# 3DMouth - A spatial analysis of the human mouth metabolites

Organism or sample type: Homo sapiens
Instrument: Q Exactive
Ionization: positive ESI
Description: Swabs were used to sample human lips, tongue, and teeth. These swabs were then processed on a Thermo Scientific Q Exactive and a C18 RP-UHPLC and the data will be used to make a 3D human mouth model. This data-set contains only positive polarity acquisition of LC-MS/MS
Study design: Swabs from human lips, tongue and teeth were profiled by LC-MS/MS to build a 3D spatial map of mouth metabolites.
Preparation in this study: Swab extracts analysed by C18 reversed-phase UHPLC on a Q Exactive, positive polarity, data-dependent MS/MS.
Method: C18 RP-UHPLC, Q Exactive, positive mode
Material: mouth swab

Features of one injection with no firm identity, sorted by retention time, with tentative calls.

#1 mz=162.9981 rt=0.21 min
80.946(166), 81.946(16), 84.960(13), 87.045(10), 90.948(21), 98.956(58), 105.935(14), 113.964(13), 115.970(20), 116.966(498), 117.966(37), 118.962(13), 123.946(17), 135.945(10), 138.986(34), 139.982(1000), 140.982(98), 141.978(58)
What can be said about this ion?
Likely inorganic or metal-containing ion.

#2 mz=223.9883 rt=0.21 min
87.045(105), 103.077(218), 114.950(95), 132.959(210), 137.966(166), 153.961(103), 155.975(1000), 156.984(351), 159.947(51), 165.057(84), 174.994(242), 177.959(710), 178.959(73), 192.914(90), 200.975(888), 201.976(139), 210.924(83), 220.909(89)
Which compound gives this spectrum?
Likely inorganic or metal-containing ion.

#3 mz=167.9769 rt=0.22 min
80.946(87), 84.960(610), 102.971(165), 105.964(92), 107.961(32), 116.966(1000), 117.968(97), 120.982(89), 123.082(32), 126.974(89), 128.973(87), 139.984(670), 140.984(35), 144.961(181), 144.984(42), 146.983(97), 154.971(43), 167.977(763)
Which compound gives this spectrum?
Likely inorganic or metal-containing ion.

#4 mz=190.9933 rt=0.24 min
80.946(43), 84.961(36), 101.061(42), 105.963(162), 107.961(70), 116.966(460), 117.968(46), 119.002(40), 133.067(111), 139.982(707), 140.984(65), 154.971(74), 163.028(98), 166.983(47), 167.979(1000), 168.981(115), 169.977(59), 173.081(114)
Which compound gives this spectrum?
Likely inorganic or metal-containing ion.

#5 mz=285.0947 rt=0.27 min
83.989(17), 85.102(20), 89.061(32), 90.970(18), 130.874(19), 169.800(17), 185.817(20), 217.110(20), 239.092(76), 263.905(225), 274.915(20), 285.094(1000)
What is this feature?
Ion formula probably C11H18NaO7+. This ion alone may not settle the call.

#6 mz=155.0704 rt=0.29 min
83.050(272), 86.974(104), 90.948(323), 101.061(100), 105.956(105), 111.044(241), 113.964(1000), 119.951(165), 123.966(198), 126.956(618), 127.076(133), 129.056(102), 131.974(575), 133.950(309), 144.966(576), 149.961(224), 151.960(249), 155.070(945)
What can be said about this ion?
Ion formula probably C8H11O3+. Possibly formed in the source. Much of the strong signal is not assigned to this ion.

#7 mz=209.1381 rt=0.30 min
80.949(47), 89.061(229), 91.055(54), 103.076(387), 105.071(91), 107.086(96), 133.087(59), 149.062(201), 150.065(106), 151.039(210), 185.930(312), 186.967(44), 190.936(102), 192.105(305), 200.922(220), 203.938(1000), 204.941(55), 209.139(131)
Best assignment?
Ion formula C9H21O5+; adduct and structure open. Much of the strong signal is not assigned to this ion.

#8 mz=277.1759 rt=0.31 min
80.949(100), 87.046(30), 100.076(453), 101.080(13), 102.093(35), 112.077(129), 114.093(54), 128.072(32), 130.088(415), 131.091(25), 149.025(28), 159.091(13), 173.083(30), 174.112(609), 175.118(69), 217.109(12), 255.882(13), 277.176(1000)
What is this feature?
Ion C12H25N2O5+, likely [M+H]+ of C12H24N2O5; structure open. Likely class: Oxazinanes. A better scan would help confirm this.
Peaks: 87.046: C4H7O2+; 100.076: C5H10NO+; 102.093: C5H12NO+; 112.077: C6H10NO+; 114.093: C6H12NO+; 128.072: C6H10NO2+; 130.088: C6H12NO2+; 149.025: C8H5O3+; 174.112: C8H16NO3+; 277.176: precursor
Candidates for C12H24N2O5 [M+H]+, with the chance of each: [O-][N+]1(CCOCC[N+]2([O-])CCOCC2)CCOCC1 (in silico): 0.12; 4-[2-(2-morpholin-4-yloxyethoxy)ethoxy]morpholine, C(CON1CCOCC1)OCCON1CCOCC1: 0.03; not listed: 0.85

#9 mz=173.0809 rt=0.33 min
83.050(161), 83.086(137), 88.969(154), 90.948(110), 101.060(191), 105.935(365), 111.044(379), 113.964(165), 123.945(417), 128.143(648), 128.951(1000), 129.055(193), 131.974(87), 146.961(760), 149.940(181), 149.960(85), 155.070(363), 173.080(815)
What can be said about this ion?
Ion C8H13O4+, likely [M+H]+ of C8H12O4; structure open. Much of the strong signal is not assigned to this ion.

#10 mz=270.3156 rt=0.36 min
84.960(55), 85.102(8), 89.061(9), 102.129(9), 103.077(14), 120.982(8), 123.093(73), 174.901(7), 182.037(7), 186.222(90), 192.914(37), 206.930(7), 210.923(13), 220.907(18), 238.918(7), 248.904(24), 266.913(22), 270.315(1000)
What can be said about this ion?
Ion formula probably C18H40N+. A better scan would help confirm this.

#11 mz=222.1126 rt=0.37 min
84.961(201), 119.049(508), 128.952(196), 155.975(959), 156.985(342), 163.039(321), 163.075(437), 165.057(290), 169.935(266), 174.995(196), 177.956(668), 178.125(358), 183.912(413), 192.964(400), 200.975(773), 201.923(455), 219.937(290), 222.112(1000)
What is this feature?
Ion formula probably C12H16NO3+. A better scan would help confirm this. Much of the strong signal is not assigned to this ion.

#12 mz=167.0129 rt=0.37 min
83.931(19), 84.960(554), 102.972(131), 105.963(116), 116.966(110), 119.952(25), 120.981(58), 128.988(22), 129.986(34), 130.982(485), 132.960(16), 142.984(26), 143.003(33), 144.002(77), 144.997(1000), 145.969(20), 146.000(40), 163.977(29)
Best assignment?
Likely inorganic or metal-containing ion.

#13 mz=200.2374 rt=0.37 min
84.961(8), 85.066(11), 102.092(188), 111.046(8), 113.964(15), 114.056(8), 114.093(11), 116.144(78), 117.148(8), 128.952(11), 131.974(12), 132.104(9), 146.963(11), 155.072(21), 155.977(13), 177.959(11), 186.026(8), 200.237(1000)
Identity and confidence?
Ion formula probably C13H30N+. A better scan would help confirm this.

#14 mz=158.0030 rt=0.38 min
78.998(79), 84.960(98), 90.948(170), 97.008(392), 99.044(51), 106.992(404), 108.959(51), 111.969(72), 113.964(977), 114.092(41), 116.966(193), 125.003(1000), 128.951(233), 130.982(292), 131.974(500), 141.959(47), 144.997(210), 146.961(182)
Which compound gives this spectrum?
Likely inorganic or metal-containing ion.

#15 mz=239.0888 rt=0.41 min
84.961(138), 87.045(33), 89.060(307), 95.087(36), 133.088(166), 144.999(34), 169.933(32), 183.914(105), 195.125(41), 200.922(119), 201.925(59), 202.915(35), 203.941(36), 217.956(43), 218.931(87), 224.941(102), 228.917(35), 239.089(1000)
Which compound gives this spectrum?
Likely inorganic or metal-containing ion. A better scan would help confirm this.
